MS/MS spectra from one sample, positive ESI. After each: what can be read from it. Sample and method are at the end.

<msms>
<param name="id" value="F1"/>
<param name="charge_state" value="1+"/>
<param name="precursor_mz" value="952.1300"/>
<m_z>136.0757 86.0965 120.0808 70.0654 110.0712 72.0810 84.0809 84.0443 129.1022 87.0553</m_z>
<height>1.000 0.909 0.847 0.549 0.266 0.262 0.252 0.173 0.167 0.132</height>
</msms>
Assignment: Fragments with one fitting formula: 136.0757 C8H10NO+, 129.1022 C6H13N2O+, 120.0808 C8H10N+, 110.0712 C5H8N3+, 87.0553 C3H7N2O+, 86.0965 C5H12N+, 84.0809 C5H10N+, 84.0443 C4H6NO+, 72.0810 C4H10N+, 70.0654 C4H8N+. Commonly read as 136.0757 (tyrosine immonium), 120.0808 (phenylalanine immonium), 110.0712 (histidine immonium), though other structures fit. Observed at 267 s.

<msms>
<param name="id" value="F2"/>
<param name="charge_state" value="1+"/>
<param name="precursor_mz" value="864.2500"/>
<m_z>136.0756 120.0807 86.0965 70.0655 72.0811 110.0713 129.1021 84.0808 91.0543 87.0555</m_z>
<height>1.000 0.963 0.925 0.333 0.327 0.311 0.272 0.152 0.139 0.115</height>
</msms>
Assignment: Fragments with one fitting formula: 136.0756 C8H10NO+, 129.1021 C6H13N2O+, 120.0807 C8H10N+, 110.0713 C5H8N3+, 91.0543 C7H7+, 87.0555 C3H7N2O+, 86.0965 C5H12N+, 84.0808 C5H10N+, 72.0811 C4H10N+, 70.0655 C4H8N+. Commonly read as 136.0756 (tyrosine immonium), 120.0807 (phenylalanine immonium), 110.0713 (histidine immonium), though other structures fit. Observed at 268 s.

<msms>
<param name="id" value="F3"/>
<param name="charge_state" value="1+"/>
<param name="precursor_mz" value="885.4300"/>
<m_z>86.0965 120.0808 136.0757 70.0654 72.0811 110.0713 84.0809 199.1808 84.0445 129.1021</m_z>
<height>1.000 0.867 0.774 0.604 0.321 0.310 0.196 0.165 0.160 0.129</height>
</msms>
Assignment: Fragments with one fitting formula: 136.0757 C8H10NO+, 129.1021 C6H13N2O+, 120.0808 C8H10N+, 110.0713 C5H8N3+, 86.0965 C5H12N+, 84.0809 C5H10N+, 84.0445 C4H6NO+, 72.0811 C4H10N+, 70.0654 C4H8N+. Commonly read as 136.0757 (tyrosine immonium), 120.0808 (phenylalanine immonium), 110.0713 (histidine immonium), though other structures fit. Observed at 270 s.

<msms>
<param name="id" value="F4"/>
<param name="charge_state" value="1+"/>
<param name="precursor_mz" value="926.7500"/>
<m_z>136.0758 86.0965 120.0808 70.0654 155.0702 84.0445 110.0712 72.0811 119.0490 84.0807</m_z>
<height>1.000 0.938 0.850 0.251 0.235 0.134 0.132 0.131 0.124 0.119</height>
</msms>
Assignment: Fragments with one fitting formula: 155.0702 C8H11O3+, 136.0758 C8H10NO+, 120.0808 C8H10N+, 110.0712 C5H8N3+, 86.0965 C5H12N+, 84.0807 C5H10N+, 84.0445 C4H6NO+, 72.0811 C4H10N+, 70.0654 C4H8N+. Commonly read as 136.0758 (tyrosine immonium), 120.0808 (phenylalanine immonium), 86.0965 (leucine or isoleucine immonium), though other structures fit. Observed at 279 s.

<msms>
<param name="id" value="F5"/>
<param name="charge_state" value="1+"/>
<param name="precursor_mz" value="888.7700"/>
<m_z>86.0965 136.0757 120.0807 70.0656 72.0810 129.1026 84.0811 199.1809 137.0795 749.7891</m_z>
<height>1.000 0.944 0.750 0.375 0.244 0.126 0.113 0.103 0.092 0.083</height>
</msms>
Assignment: Fragments with one fitting formula: 136.0757 C8H10NO+, 129.1026 C6H13N2O+, 120.0807 C8H10N+, 86.0965 C5H12N+, 84.0811 C5H10N+, 72.0810 C4H10N+, 70.0656 C4H8N+. Commonly read as 136.0757 (tyrosine immonium), 120.0807 (phenylalanine immonium), 86.0965 (leucine or isoleucine immonium), though other structures fit. Observed at 281 s.

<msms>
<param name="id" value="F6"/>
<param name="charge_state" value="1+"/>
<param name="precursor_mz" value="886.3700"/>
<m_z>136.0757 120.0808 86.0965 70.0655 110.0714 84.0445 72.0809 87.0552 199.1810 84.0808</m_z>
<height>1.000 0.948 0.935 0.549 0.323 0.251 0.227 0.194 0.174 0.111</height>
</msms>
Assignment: Fragments with one fitting formula: 136.0757 C8H10NO+, 120.0808 C8H10N+, 110.0714 C5H8N3+, 87.0552 C3H7N2O+, 86.0965 C5H12N+, 84.0808 C5H10N+, 84.0445 C4H6NO+, 72.0809 C4H10N+, 70.0655 C4H8N+. Commonly read as 136.0757 (tyrosine immonium), 120.0808 (phenylalanine immonium), 110.0714 (histidine immonium), though other structures fit. Observed at 283 s.

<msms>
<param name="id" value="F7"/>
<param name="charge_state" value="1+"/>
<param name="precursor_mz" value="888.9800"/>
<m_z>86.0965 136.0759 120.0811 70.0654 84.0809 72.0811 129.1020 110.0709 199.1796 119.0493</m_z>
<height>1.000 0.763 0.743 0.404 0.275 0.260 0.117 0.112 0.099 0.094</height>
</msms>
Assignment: Fragments with one fitting formula: 136.0759 C8H10NO+, 129.1020 C6H13N2O+, 120.0811 C8H10N+, 110.0709 C5H8N3+, 86.0965 C5H12N+, 84.0809 C5H10N+, 72.0811 C4H10N+, 70.0654 C4H8N+. Commonly read as 136.0759 (tyrosine immonium), 120.0811 (phenylalanine immonium), 86.0965 (leucine or isoleucine immonium), though other structures fit. Observed at 285 s.

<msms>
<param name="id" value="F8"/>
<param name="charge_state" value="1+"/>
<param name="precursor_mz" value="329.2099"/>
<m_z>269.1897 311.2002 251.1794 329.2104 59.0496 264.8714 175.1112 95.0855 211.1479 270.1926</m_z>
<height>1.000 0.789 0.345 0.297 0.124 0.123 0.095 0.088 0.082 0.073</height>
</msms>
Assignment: Ion C21H29O3+, likely [M+H]+ of C21H28O3; structure open. Observed at 302 s.
Peaks: 329.2104 C21H29O3+ precursor | 311.2002 C21H27O2+ (H2O lost) | 269.1897 C19H25O+ (C2H4O2 lost) | 251.1794 C19H23+ (C2H6O3 lost) | 211.1479 C16H19+ | 175.1112 C12H15O+ | 95.0855 C7H11+ | 59.0496 C3H7O+

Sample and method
Source: Homo sapiens
Instrument: Q Exactive
Study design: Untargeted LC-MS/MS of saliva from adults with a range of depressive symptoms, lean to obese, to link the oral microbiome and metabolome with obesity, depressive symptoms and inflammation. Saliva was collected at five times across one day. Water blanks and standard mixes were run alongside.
Material: saliva
Time: 16:00 h
Extract: 80% methanol
Study: SEED - Saliva Dataset
Tags: saliva, human, SEED
